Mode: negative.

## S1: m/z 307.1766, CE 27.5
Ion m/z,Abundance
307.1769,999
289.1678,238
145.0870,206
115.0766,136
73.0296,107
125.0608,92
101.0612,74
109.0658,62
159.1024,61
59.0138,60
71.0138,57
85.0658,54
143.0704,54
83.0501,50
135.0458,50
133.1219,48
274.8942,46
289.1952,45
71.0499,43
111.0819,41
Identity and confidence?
C14H27O7-; most likely C14H28O7 as [M-H]-. No structure assigned. Estimated probability 0.97.
Peak assignments: 59.0138 = C2H3O2- | 71.0138 = C3H3O2- | 71.0499 = C4H7O- | 73.0296 = C3H5O2- | 83.0501 = C5H7O- | 85.0658 = C5H9O- | 101.0612 = C5H9O2- | 109.0658 = C7H9O- loss of C7H18O6 | 111.0819 = C7H11O- loss of C7H16O6 | 115.0766 = C6H11O2- loss of C8H16O5 | 125.0608 = C7H9O2- loss of C7H18O5 | 135.0458 = C8H7O2- loss of C6H20O5 | 145.0870 = C7H13O3- loss of C7H14O4 | 159.1024 = C8H15O3- loss of C6H12O4 | 307.1769 = C14H27O7- precursor

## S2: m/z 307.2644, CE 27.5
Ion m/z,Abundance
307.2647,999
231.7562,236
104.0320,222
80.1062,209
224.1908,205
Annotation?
Ion formula probably C20H35O2-.

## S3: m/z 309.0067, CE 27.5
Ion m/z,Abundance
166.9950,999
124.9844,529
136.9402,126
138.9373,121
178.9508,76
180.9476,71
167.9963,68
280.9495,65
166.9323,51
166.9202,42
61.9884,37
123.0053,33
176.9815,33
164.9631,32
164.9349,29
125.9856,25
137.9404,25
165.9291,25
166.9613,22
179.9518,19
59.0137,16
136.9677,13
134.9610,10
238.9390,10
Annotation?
Likely inorganic or metal-containing ion. Estimated probability 0.80.

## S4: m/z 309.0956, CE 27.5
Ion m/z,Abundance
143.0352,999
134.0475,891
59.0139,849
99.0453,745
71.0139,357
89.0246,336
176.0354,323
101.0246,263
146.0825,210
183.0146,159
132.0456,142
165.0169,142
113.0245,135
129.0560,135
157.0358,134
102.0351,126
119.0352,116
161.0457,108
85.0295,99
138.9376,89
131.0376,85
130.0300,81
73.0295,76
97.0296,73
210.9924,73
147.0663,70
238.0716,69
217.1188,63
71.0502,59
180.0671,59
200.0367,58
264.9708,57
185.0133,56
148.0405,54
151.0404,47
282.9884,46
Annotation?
Ranked ion formulas (unconfirmed): C11H13N6O5- (90% of fragment height). If right, neutral C11H14N6O5, [M-H]-. Under C11H13N6O5-: main product ions: 161.0457 C6H9O5-, 148.0405 C8H6NO2-, 143.0352 C6H7O4-, 134.0475 C5H4N5-, 132.0456 C8H6NO-, 129.0560 C6H9O3-, 119.0352 C4H7O4-, 113.0245 C5H5O3-, 102.0351 C7H4N-, 101.0246 C4H5O3-, 99.0453 C5H7O2-, 97.0296 C5H5O2-, 89.0246 C3H5O3-, 85.0295 C4H5O2-, 73.0295 C3H5O2-, 71.0502 C4H7O-, 71.0139 C3H3O2-, 59.0139 C2H3O2-. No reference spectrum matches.

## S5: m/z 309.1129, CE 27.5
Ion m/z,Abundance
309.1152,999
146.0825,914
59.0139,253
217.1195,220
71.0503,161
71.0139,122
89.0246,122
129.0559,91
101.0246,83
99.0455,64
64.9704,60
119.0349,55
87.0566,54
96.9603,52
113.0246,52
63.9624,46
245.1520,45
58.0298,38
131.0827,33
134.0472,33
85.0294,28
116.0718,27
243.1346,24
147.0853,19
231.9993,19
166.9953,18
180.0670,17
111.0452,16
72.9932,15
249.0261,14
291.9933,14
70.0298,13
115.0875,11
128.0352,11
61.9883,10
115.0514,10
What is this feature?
Ranked ion formulas (unconfirmed): C11H21N2O6S- (97% of fragment height). If right, neutral C11H22N2O6S, [M-H]-. Under C11H21N2O6S-: fragment formulas: 245.1520 C11H21N2O4-, 217.1195 C9H17N2O4-, 146.0825 C6H12NO3-, 129.0559 C6H9O3-, 119.0349 C4H7O4-, 113.0246 C5H5O3-, 101.0246 C4H5O3-, 99.0455 C5H7O2-, 96.9603 HO4S-, 89.0246 C3H5O3-, 87.0566 C3H7N2O-, 71.0503 C4H7O-, 71.0139 C3H3O2-, 64.9704 HO2S-, 59.0139 C2H3O2-, 58.0298 C2H4NO-. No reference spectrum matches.

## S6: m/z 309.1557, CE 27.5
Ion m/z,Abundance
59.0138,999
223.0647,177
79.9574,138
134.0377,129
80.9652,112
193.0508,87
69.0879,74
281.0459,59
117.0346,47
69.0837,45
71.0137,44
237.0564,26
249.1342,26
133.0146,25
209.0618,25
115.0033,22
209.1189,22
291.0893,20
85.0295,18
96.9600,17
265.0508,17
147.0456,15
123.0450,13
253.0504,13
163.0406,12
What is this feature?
Ion formula probably C13H25O8-. Estimated probability 0.83.
Possible structures for C12H24O6 [M+HCOO]- (probability): 2-hexoxy-6-(hydroxymethyl)oxane-3,4,5-triol, CCCCCCOC1OC(CO)C(O)C(O)C1O 0.14 | 3-hexoxy-6-(hydroxymethyl)oxane-2,4,5-triol, CCCCCCOC1C(O)OC(CO)C(O)C1O 0.03 | none of these 0.83
Peak assignments: 59.0138 = C2H3O2- | 71.0137 = C3H3O2- | 117.0346 = C8H5O- loss of C5H20O7 | 134.0377 = C8H6O2-• | 193.0508 = C10H9O4- loss of C3H16O4

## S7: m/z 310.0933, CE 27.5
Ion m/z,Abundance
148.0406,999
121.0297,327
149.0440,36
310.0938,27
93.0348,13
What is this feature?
[M-H]- of C14H17NO7; a weak lead is N#CCc1ccc(O)c(OC2OC(CO)C(O)C(O)C2O)c1 or something close to it. Estimated probability 0.51.
Peak assignments: 121.0297 = C7H5O2- loss of C7H11NO5 | 148.0406 = C8H6NO2- loss of C6H10O5 | 310.0938 = C14H16NO7- precursor

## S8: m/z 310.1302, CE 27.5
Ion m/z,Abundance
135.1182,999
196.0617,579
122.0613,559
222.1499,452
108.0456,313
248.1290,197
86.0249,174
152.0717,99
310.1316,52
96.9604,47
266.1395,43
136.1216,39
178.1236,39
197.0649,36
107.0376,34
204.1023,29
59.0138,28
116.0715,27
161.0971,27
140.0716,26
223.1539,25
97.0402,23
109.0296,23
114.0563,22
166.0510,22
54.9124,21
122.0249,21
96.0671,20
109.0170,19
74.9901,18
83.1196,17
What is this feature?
[M-H]- of C15H21NO6; best candidate, uncertain: Domoic acid, CC(=CC=CC(C)C(=O)O)C1CNC(C(=O)O)C1CC(=O)O. Estimated probability 0.58.
Possible structures for C15H21NO6 [M-H]- (probability): Domoic acid, CC(=CC=CC(C)C(=O)O)C1CNC(C(=O)O)C1CC(=O)O 0.58 | Isodomoic acid B, CC(=CCC=C(C)C1CNC(C(=O)O)C1CC(=O)O)C(=O)O 0.04 | none of these 0.38
Peak assignments: 86.0249 = C3H4NO2- | 108.0456 = C6H6NO- | 122.0613 = C7H8NO- loss of C8H12O5 | 135.1182 = C10H15- loss of C5H5NO6 | 152.0717 = C8H10NO2- loss of C7H10O4 | 196.0617 = C9H10NO4- loss of C6H10O2 | 222.1499 = C13H20NO2- loss of C2O4 | 248.1290 = C14H18NO3- loss of CH2O3 | 266.1395 = C14H20NO4- loss of CO2 | 310.1316 = C15H20NO6- precursor
